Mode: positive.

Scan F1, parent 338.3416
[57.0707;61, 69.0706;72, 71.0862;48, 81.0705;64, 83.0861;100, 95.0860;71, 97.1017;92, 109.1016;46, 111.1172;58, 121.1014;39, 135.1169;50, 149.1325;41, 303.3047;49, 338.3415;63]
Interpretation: Ion C22H44NO+, likely [M+H]+ of C22H43NO; structure open. Class: Fatty Acyls. RT 1554 s.
Assigned peaks: 57.0707 C4H9+; 69.0706 C5H9+; 71.0862 C5H11+; 81.0705 C6H9+; 83.0861 C6H11+; 95.0860 C7H11+; 97.1017 C7H13+; 109.1016 C8H13+; 111.1172 C8H15+; 121.1014 C9H13+; 135.1169 C10H15+; 149.1325 C11H17+ (loss of C11H27NO); 303.3047 C22H39+ (loss of H2O + NH3); 338.3415 precursor

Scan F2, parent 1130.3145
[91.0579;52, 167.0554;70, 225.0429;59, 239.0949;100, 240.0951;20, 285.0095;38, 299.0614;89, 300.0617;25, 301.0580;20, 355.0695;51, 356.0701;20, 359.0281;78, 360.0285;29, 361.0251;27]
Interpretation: Likely siloxane background ion. RT 1560 s.

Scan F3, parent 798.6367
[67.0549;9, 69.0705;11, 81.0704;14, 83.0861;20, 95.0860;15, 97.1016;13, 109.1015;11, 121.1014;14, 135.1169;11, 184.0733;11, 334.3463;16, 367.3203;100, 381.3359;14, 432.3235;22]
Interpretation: Ion formula probably C46H89NO7P+. Class: Glycerophospholipids. RT 1554 s.
Assigned peaks: 67.0549 C5H7+; 69.0705 C5H9+; 81.0704 C6H9+; 83.0861 C6H11+; 95.0860 C7H11+; 97.1016 C7H13+; 109.1015 C8H13+; 121.1014 C9H13+; 135.1169 C10H15+; 184.0733 C5H15NO4P+; 432.3235 C27H44O4+•

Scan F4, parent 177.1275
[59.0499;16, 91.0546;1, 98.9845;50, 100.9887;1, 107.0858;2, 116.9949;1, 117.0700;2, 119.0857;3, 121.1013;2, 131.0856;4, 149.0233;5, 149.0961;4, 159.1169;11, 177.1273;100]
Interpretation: Ion formula C12H17O+; adduct and structure open. RT 1564 s.

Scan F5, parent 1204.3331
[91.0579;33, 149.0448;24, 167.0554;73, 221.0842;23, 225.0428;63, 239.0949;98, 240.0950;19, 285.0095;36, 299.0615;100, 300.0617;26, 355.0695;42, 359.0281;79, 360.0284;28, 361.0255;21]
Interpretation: Likely siloxane background ion. RT 1567 s.

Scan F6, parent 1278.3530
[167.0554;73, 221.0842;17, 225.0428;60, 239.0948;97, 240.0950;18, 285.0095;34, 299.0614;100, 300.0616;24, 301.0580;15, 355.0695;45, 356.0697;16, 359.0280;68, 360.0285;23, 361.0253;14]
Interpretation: Likely siloxane background ion. RT 1573 s.

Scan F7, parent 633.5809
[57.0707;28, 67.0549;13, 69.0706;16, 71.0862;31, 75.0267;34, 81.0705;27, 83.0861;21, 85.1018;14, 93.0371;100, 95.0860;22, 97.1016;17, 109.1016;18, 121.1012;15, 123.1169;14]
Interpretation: Ion formula probably C41H77O4+. RT 1560 s.
Assigned peaks: 57.0707 C4H9+; 67.0549 C5H7+; 69.0706 C5H9+; 71.0862 C5H11+; 81.0705 C6H9+; 83.0861 C6H11+; 85.1018 C6H13+; 95.0860 C7H11+; 97.1016 C7H13+; 109.1016 C8H13+; 121.1012 C9H13+; 123.1169 C9H15+

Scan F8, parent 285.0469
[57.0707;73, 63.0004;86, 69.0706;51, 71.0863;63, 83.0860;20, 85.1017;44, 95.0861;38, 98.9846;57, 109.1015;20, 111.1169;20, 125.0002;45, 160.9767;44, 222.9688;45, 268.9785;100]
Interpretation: By mass alone: 83.0860 C6H11+. No formula scored well. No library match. RT 1550 s.

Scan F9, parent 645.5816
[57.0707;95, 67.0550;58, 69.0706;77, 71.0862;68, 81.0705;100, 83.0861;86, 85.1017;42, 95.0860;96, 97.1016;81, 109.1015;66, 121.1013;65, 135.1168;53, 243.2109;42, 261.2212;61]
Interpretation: Ion C42H77O4+, likely [M+H-H2O]+ of C42H78O5; structure open. Class: Glycerolipids. RT 1557 s.
Assigned peaks: 57.0707 C4H9+; 67.0550 C5H7+; 69.0706 C5H9+; 71.0862 C5H11+; 81.0705 C6H9+; 83.0861 C6H11+; 85.1017 C6H13+; 95.0860 C7H11+; 97.1016 C7H13+; 109.1015 C8H13+; 121.1013 C9H13+; 135.1168 C10H15+; 243.2109 C18H27+; 261.2212 C18H29O+

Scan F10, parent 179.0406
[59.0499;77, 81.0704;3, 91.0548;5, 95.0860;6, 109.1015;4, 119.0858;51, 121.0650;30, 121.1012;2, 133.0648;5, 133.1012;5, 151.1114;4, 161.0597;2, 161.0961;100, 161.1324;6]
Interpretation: By mass alone: 133.0648 C9H9O+. No formula scored well. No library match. RT 1566 s.

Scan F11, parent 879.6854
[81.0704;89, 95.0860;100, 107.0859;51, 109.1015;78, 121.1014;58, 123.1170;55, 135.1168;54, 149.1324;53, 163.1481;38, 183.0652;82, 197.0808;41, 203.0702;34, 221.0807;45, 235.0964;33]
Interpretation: By mass alone: 149.1324 C11H17+, 135.1168 C10H15+, 123.1170 C9H15+, 121.1014 C9H13+, 109.1015 C8H13+, 107.0859 C8H11+, 95.0860 C7H11+, 81.0704 C6H9+. No formula scored well. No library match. RT 1570 s.

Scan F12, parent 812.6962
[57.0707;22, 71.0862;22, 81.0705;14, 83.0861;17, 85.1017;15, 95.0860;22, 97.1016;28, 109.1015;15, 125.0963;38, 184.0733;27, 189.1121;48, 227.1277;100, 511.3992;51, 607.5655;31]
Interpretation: Ion formula probably C48H94NO8+. RT 1571 s.
Assigned peaks: 57.0707 C4H9+; 71.0862 C5H11+; 81.0705 C6H9+; 83.0861 C6H11+; 85.1017 C6H13+; 95.0860 C7H11+; 97.1016 C7H13+; 109.1015 C8H13+; 125.0963 C8H13O+; 184.0733 C9H12O4+•; 189.1121 C9H17O4+; 227.1277 C12H19O4+; 511.3992 C30H55O6+

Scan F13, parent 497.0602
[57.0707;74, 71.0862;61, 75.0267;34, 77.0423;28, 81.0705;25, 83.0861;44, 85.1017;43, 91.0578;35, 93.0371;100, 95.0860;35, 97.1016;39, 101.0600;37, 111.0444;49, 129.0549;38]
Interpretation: By mass alone: 129.0549 C6H9O3+, 111.0444 C6H7O2+, 101.0600 C5H9O2+, 97.1016 C7H13+, 95.0860 C7H11+, 85.1017 C6H13+, 83.0861 C6H11+, 81.0705 C6H9+, 71.0862 C5H11+. No formula scored well. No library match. RT 1574 s.

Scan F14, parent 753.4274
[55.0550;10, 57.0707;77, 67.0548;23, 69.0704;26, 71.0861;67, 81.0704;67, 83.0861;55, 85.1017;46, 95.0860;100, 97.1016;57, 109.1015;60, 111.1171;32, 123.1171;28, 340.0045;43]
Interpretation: By mass alone: 123.1171 C9H15+, 111.1171 C8H15+, 109.1015 C8H13+, 97.1016 C7H13+, 95.0860 C7H11+, 85.1017 C6H13+, 83.0861 C6H11+, 81.0704 C6H9+, 71.0861 C5H11+, 69.0704 C5H9+, 67.0548 C5H7+. No formula scored well. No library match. RT 1567 s.

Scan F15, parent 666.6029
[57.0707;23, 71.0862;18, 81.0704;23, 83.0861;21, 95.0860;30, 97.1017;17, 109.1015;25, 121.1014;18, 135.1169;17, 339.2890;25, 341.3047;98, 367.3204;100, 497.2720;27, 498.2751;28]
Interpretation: Ion formula C41H80NO5+; adduct and structure open. RT 1557 s.

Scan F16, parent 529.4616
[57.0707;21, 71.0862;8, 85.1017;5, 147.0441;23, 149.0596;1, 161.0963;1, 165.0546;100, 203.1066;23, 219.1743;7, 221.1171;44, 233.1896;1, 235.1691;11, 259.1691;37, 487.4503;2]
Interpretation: Tentatively CCCCCCCCCCCCCCCCCCOC(=O)C=Cc1cc(C(C)(C)C)c(O)c(C(C)(C)C)c1 or a related isomer (C35H60O3, [M+H]+). Class: Fatty Acyls. RT 1553 s.
Assigned peaks: 57.0707 C4H9+; 71.0862 C5H11+; 85.1017 C6H13+; 147.0441 C9H7O2+; 165.0546 C9H9O3+; 203.1066 C13H15O2+; 219.1743 C15H23O+; 221.1171 C13H17O3+; 235.1691 C15H23O2+; 259.1691 C17H23O2+
Chance of each structure for C35H60O3 [M+H]+: CCCCCCCCCCCCCCCCCCOC(=O)C=Cc1cc(C(C)(C)C)c(O)c(C(C)(C)C)c1: 69%; not listed: 31%

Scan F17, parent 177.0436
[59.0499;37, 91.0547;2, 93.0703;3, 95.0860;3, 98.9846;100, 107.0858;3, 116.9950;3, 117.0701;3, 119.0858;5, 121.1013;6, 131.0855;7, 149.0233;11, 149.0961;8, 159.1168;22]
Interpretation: By mass alone: 149.0233 C8H5O3+. No formula scored well. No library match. RT 1561 s.

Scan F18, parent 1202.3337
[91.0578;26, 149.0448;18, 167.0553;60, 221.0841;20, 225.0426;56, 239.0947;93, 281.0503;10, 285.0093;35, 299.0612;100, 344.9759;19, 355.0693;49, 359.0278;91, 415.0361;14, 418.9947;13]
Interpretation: Likely siloxane background ion. RT 1567 s.

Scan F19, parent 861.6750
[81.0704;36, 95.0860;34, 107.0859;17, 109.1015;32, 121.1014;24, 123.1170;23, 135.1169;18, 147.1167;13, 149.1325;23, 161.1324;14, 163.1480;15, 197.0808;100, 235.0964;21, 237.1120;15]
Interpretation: By mass alone: 161.1324 C12H17+, 149.1325 C11H17+, 135.1169 C10H15+, 123.1170 C9H15+, 121.1014 C9H13+, 109.1015 C8H13+, 107.0859 C8H11+, 95.0860 C7H11+, 81.0704 C6H9+. No formula scored well. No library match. RT 1570 s.

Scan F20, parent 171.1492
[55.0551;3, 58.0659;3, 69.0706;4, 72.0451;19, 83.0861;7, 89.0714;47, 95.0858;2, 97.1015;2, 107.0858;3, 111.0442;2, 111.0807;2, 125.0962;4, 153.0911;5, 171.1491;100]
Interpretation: Tentatively 3-Cyclohexyl-1,1-dimethylurea, CN(C)C(=O)NC1CCCCC1 or a related isomer (C9H18N2O, [M+H]+). RT 1564 s.
Assigned peaks: 55.0551 C4H7+ (loss of C5H12N2O); 58.0659 C3H8N+ (loss of C6H11NO); 69.0706 C5H9+ (loss of C4H10N2O); 72.0451 C3H6NO+ (loss of C6H13N); 83.0861 C6H11+ (loss of C3H8N2O); 89.0714 C3H9N2O+ (loss of C6H10); 95.0858 C7H11+ (loss of C2H8N2O); 97.1015 C7H13+ (loss of C2H6N2O); 107.0858 C8H11+ (loss of CH8N2O); 111.0807 C7H11O+ (loss of C2H8N2); 125.0962 C8H13O+ (loss of CH6N2); 171.1491 precursor
Chance of each structure for C9H18N2O [M+H]+: 3-Cyclohexyl-1,1-dimethylurea, CN(C)C(=O)NC1CCCCC1: 32%; not listed: 68%

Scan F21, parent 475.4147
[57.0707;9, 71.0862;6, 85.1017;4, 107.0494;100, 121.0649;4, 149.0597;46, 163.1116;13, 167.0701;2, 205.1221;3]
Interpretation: [M+H]+ of C31H54O3; probably octadecyl 3-(3-tert-butyl-4-hydroxyphenyl)propanoate, CCCCCCCCCCCCCCCCCCOC(=O)CCc1ccc(O)c(C(C)(C)C)c1 or a near isomer. Class: Fatty Acyls. RT 1560 s.
Assigned peaks: 57.0707 C4H9+; 71.0862 C5H11+; 85.1017 C6H13+; 107.0494 C7H7O+; 149.0597 C9H9O2+; 163.1116 C11H15O+
Chance of each structure for C31H54O3 [M+H]+: octadecyl 3-(3-tert-butyl-4-hydroxyphenyl)propanoate, CCCCCCCCCCCCCCCCCCOC(=O)CCc1ccc(O)c(C(C)(C)C)c1: 71%; tetradecyl 3-(3,5-ditert-butyl-4-hydroxyphenyl)propanoate, CCCCCCCCCCCCCCOC(=O)CCc1cc(C(C)(C)C)c(O)c(C(C)(C)C)c1: 4%; not listed: 25%

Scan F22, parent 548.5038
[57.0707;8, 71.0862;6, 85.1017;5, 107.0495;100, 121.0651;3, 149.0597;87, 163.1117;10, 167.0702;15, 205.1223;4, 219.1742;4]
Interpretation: [M+NH4]+ of C35H62O3; probably Irganox 1076, CCCCCCCCCCCCCCCCCCOC(=O)CCc1cc(C(C)(C)C)c(O)c(C(C)(C)C)c1 or a near isomer. Class: Fatty Acyls. RT 1556 s.
Assigned peaks: 57.0707 C4H9+; 71.0862 C5H11+; 85.1017 C6H13+; 107.0495 C7H7O+; 149.0597 C9H9O2+; 163.1117 C11H15O+; 167.0702 C9H11O3+; 205.1223 C13H17O2+
Chance of each structure for C35H62O3 [M+NH4]+: Irganox 1076, CCCCCCCCCCCCCCCCCCOC(=O)CCc1cc(C(C)(C)C)c(O)c(C(C)(C)C)c1: 83%; not listed: 17%

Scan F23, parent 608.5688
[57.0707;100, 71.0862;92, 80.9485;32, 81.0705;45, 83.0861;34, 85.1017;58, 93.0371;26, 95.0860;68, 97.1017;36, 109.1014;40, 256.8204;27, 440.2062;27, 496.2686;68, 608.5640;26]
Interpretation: By mass alone: 109.1014 C8H13+, 97.1017 C7H13+, 95.0860 C7H11+, 85.1017 C6H13+, 83.0861 C6H11+, 81.0705 C6H9+, 71.0862 C5H11+. No formula scored well. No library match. RT 1573 s.

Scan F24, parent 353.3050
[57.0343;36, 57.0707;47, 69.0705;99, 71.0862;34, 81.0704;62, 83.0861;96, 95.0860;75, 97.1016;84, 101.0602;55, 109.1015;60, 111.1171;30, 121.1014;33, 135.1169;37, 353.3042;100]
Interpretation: Likely the lipid MG 19:1 (C22H42O4, [M+H-H2O]+). RT 1573 s.
Assigned peaks: 57.0343 C3H5O+; 57.0707 C4H9+; 69.0705 C5H9+; 71.0862 C5H11+; 81.0704 C6H9+; 83.0861 C6H11+; 95.0860 C7H11+; 97.1016 C7H13+; 101.0602 C5H9O2+; 109.1015 C8H13+; 111.1171 C8H15+; 121.1014 C9H13+; 135.1169 C10H15+; 353.3042 precursor

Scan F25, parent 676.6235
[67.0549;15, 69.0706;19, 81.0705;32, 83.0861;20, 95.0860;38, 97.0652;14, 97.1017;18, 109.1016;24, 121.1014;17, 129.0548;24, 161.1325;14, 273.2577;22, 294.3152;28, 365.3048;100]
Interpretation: Ion formula probably C43H82NO4+. RT 1570 s.
Assigned peaks: 67.0549 C5H7+; 69.0706 C5H9+; 81.0705 C6H9+; 83.0861 C6H11+; 95.0860 C7H11+; 97.0652 C6H9O+; 97.1017 C7H13+; 109.1016 C8H13+; 121.1014 C9H13+; 129.0548 C6H9O3+; 161.1325 C12H17+; 273.2577 C20H33+

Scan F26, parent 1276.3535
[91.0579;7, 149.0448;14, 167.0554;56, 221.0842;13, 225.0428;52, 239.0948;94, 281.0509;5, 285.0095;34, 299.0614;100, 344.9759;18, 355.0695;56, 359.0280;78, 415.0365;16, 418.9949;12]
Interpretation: Likely siloxane background ion. RT 1573 s.

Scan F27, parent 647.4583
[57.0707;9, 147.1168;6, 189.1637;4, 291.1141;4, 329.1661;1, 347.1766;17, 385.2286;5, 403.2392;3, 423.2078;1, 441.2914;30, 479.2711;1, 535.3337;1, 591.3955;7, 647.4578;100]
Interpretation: Ion formula C42H64O3P+; adduct and structure open. RT 1557 s.

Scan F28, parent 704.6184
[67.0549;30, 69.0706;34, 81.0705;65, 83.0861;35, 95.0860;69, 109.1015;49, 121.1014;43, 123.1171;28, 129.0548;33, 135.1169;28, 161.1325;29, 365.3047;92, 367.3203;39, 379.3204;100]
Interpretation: Ion formula probably C44H82NO5+. RT 1553 s.
Assigned peaks: 67.0549 C5H7+; 69.0706 C5H9+; 81.0705 C6H9+; 83.0861 C6H11+; 95.0860 C7H11+; 109.1015 C8H13+; 121.1014 C9H13+; 123.1171 C9H15+; 129.0548 C6H9O3+; 135.1169 C10H15+; 161.1325 C12H17+

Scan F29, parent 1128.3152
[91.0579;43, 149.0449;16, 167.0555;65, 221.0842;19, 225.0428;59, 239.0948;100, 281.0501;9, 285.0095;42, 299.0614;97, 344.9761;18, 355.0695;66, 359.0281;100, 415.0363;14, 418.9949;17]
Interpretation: Likely siloxane background ion. RT 1560 s.

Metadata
Organism listed for the study: Bathymodiolus antarcticus|1684310
MS platform: Q Exactive
Preparation in this study: Gill filament tissue extracts analysed by UPLC-MS/MS on a Q Exactive.
Material: gill filament
Data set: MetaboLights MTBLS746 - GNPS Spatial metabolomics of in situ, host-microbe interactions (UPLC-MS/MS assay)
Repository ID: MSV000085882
